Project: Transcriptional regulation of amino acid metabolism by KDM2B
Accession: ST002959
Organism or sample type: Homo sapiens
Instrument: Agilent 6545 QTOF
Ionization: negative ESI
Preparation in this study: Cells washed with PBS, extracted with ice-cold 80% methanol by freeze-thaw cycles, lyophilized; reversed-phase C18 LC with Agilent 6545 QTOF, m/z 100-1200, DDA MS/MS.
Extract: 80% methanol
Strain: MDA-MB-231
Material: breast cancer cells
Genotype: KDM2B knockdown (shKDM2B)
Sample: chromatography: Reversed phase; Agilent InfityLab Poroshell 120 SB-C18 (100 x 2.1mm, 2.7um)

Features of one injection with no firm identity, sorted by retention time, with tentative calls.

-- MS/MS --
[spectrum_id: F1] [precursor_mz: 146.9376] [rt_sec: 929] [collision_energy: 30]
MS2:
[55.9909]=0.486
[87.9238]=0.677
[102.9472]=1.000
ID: Likely inorganic or metal-containing ion. Estimated probability 0.80.

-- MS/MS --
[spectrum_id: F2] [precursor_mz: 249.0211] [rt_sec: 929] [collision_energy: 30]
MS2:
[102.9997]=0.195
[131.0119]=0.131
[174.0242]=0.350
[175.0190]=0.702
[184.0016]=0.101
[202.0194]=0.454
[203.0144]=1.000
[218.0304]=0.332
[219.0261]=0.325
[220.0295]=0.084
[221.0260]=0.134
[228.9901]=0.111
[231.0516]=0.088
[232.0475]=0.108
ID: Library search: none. No formula scored well. Neutral losses: CH2O2 to 203.0144, C2H2O3 to 175.0190.

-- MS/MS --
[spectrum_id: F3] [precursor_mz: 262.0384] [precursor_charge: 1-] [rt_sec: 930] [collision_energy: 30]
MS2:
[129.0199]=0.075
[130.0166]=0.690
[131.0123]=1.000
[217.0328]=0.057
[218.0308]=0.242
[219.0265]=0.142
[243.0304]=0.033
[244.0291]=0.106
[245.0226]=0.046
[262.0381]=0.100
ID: Likely metal adduct ion. Estimated probability 0.60.
